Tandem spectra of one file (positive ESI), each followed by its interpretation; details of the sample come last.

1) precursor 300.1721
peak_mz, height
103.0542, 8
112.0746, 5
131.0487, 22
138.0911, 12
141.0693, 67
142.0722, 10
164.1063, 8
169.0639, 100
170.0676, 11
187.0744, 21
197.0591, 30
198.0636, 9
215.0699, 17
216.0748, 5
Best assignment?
Ion formula probably C20H23NNa+. This ion alone may not settle the call. Much of the strong signal is not assigned to this ion. Eluted at 3.3 min.

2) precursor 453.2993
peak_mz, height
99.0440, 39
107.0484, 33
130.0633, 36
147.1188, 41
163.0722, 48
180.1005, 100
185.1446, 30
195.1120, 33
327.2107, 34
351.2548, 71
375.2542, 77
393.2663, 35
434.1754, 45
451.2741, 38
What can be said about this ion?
Ion formula probably C27H42NaO4+. This ion alone may not settle the call. Eluted at 3.3 min.

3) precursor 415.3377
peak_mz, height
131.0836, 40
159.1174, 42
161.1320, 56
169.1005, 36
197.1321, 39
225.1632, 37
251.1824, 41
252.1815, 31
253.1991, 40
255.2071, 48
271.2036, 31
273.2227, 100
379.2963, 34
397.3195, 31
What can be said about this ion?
[M+H]+ of C27H43NO2; a weak lead is Solasodine, CC1CCC2(NC1)OC1CC3C4CC=C5CC(O)CCC5(C)C4CCC3(C)C1C2C or something close to it. The selected precursor is its M+1 isotope peak. Eluted at 3.5 min.

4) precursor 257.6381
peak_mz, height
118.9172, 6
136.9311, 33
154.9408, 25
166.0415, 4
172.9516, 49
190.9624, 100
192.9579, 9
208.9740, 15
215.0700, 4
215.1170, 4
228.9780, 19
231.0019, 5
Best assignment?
Reads as inorganic or metal-containing ion. Eluted at 5.0 min.

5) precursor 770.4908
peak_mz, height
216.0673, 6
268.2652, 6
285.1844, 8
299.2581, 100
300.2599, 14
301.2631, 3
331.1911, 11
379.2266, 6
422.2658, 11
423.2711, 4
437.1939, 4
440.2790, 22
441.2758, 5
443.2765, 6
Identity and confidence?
Ion formula probably C41H73NO10P+. Eluted at 5.0 min.
Annotated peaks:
  441.2758 C24H42O5P+
  440.2790 C20H43NO7P+
  299.2581 C18H35O3+
  268.2652 C17H34NO+
  216.0673 C12H10NO3+

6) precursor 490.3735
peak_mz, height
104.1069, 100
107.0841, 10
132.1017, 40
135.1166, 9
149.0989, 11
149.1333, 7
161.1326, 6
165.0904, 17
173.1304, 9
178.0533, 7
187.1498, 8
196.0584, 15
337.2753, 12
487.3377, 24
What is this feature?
[M+H]+ of C26H51NO7; probably LDGCC 16:0, CCCCCCCCCCCCCCCC(=O)OCC(O)COC(OCC[N+](C)(C)C)C(=O)[O-] or a near isomer. Eluted at 5.3 min.
Possible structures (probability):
  LDGCC 16:0, CCCCCCCCCCCCCCCC(=O)OCC(O)COC(OCC[N+](C)(C)C)C(=O)[O-] as [M+H]+: 0.15
  LDGCC 16:0, CCCCCCCCCCCCCCCC(=O)OCC(O)COC(OCC[N+](C)(C)C)C(=O)O as [M]+: 0.05
  not listed: 0.80
Annotated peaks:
  196.0584 C9H10NO4+
  187.1498 C14H19+
  173.1304 C13H17+
  165.0904 C10H13O2+
  161.1326 C12H17+
  149.1333 C11H17+
  135.1166 C10H15+
  132.1017 C6H14NO2+
  107.0841 C8H11+
  104.1069 C5H14NO+

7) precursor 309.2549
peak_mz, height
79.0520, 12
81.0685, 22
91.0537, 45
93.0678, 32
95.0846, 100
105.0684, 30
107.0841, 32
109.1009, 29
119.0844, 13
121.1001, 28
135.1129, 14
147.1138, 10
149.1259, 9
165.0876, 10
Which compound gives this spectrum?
Ion formula probably C21H34Na+. This ion alone may not settle the call. Eluted at 5.6 min.
Annotated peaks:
  109.1009 C8H13+
  91.0537 C7H7+

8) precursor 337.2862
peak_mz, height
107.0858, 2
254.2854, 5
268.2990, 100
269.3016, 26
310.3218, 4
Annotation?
Ion formula probably C23H38Na+. This ion alone may not settle the call. Much of the strong signal is not assigned to this ion. Eluted at 7.2 min.

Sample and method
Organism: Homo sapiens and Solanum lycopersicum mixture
Acquired on: maXis
Study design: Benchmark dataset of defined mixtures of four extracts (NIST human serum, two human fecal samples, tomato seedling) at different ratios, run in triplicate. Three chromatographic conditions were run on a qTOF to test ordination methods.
Sample metadata: extract: 70/30 methanol/water, SPE Oasis HLB; material: mixture of human serum (NIST SRM 1950), human fecal extracts and tomato seedling extract; serum percent: 0
Dataset: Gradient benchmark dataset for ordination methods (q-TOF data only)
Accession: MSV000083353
